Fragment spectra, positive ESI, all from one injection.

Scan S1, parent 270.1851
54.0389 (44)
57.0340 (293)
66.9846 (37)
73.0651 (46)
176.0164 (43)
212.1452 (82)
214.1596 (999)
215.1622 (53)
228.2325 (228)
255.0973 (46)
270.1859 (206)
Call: Likely formula C18H23NO ([M+H]+, ion C18H24NO+). A better scan would help confirm this. RT 6.8 min.
Peak formulas, by exact mass: 270.1859 = C18H24NO+ (precursor); 214.1596 = C15H20N+; 73.0651 = C4H9O+; 57.0340 = C3H5O+

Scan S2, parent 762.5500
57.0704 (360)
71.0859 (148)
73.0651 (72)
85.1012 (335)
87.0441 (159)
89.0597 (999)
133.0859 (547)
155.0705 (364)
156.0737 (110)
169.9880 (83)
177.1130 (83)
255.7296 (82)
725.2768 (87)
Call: Low-mass fragments fit 155.0705 C8H11O3+, 133.0859 C6H13O3+, 89.0597 C4H9O2+, 87.0441 C4H7O2+, 85.1012 C6H13+, 73.0651 C4H9O+, 71.0859 C5H11+, 57.0704 C4H9+. Commonly read as 133.0859 (polyethylene glycol unit), 89.0597 (polyethylene glycol unit), though other structures fit. Formula: undetermined. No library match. RT 6.2 min.

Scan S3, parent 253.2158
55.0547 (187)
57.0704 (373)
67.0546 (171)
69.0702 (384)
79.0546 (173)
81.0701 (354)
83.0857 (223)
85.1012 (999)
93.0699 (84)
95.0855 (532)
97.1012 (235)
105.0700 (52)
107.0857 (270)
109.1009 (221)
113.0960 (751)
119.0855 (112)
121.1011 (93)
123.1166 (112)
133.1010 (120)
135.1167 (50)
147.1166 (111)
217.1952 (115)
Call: [M+H-H2O]+ of C16H30O3; best candidate, uncertain: 10-keto palmitic acid, CCCCCCC(=O)CCCCCCCCC(=O)O. RT 6.3 min.
Peak formulas, by exact mass: 217.1952 = C16H25+; 135.1167 = C10H15+; 133.1010 = C10H13+; 123.1166 = C9H15+; 121.1011 = C9H13+; 119.0855 = C9H11+; 113.0960 = C7H13O+; 109.1009 = C8H13+; 107.0857 = C8H11+; 105.0700 = C8H9+; 97.1012 = C7H13+; 95.0855 = C7H11+; 93.0699 = C7H9+; 85.1012 = C6H13+; 83.0857 = C6H11+; 81.0701 = C6H9+; 79.0546 = C6H7+; 69.0702 = C5H9+; 67.0546 = C5H7+; 57.0704 = C4H9+; 55.0547 = C4H7+
Ranked candidates for C16H30O3 [M+H-H2O]+: 10-keto palmitic acid, CCCCCCC(=O)CCCCCCCCC(=O)O: 0.58; other: 0.42

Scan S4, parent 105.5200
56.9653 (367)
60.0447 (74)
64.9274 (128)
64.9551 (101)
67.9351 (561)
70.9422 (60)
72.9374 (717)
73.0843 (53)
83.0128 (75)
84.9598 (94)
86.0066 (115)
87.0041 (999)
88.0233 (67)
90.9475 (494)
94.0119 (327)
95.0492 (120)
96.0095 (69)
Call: Formula: undetermined. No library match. RT 12.4 min.

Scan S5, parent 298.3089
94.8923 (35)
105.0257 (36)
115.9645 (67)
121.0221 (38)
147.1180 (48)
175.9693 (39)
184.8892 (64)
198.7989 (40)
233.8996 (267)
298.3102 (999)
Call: Ion formula probably C19H40NO+. A better scan would help confirm this. RT 8.5 min.

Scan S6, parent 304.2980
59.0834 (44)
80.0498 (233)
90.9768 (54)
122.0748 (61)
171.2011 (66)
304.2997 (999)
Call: Likely Cetylpyridinium, CCCCCCCCCCCCCCCC[n+]1ccccc1 or a close isomer (C21H38N, [M]+). A better scan would help confirm this. RT 8.2 min.
Peak formulas, by exact mass: 304.2997 = C21H38N+ (precursor); 80.0498 = C5H6N+
Ranked candidates for C21H38N [M]+: Cetylpyridinium, CCCCCCCCCCCCCCCC[n+]1ccccc1: 0.72; other: 0.28

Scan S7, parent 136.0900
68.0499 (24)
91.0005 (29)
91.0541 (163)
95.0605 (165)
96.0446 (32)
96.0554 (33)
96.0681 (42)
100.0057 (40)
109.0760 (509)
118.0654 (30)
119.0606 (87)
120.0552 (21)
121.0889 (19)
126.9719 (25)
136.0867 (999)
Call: Low-mass fragments fit 91.0541 C7H7+. Commonly read as 91.0541 (benzyl or tropylium), though other structures fit. Formula: undetermined. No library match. RT 8.8 min.

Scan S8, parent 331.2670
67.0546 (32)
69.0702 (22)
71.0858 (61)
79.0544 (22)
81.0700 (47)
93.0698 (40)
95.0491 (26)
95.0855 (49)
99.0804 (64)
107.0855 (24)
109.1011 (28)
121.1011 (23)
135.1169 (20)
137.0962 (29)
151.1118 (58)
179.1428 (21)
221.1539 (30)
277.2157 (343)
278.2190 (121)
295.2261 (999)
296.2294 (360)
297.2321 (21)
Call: Low-mass fragments fit 99.0804 C6H11O+, 71.0858 C5H11+. Formula: undetermined. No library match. RT 5.9 min.

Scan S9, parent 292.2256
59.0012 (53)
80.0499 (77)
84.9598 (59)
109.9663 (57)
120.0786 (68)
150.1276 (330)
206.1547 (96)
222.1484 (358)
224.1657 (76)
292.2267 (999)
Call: Low-mass fragments fit 150.1276 C10H16N+, 80.0499 C5H6N+. Formula: undetermined. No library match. RT 6.5 min.

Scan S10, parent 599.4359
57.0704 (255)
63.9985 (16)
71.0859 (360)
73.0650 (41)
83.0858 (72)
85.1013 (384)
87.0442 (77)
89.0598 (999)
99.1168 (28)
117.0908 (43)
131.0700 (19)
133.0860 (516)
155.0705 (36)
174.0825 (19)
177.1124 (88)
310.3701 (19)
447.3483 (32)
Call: Tentatively CCCCCCCCCCOCCOCCOCCOCCOCCOCCOCCOCCOCCOCCO or a related isomer (C30H62O11, [M+H]+). Likely class: Organooxygen compounds. RT 6.0 min.
Peak formulas, by exact mass: 177.1124 = C8H17O4+; 133.0860 = C6H13O3+; 117.0908 = C6H13O2+; 89.0598 = C4H9O2+; 87.0442 = C4H7O2+; 85.1013 = C6H13+; 83.0858 = C6H11+; 73.0650 = C4H9O+; 71.0859 = C5H11+; 57.0704 = C4H9+
Ranked candidates for C30H62O11 [M+H]+: CCCCCCCCCCOCCOCCOCCOCCOCCOCCOCCOCCOCCOCCO: 0.61; CCCCCCC(CCC)OCCOCCOCCOCCOCCOCCOCCOCCOCCOCCO: 0.03; other: 0.36

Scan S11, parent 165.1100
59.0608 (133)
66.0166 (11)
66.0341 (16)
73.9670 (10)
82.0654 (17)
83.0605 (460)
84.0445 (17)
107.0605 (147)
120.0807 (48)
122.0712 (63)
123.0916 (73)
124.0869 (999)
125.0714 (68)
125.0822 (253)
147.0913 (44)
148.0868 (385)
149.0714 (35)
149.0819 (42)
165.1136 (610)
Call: Low-mass fragments fit 83.0605 C4H7N2+, 59.0608 C2H7N2+. Formula: undetermined. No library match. RT 9.5 min.

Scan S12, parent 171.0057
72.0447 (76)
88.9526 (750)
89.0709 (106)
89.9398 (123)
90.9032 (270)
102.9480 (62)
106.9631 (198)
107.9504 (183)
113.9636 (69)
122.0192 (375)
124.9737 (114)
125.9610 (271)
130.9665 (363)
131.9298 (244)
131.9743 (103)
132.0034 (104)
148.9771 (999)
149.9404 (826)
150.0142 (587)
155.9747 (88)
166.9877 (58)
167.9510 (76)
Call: Reads as inorganic or metal-containing ion. RT 12.0 min.

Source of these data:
Organism: Homo sapiens
Instrument: Q Exactive
Preparation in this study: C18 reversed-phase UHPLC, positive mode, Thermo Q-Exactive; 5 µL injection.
Run details: time: 12:00; method: C18 reversed-phase, positive mode, Q Exactive
Title: SEED - - part 1 Jan 2018
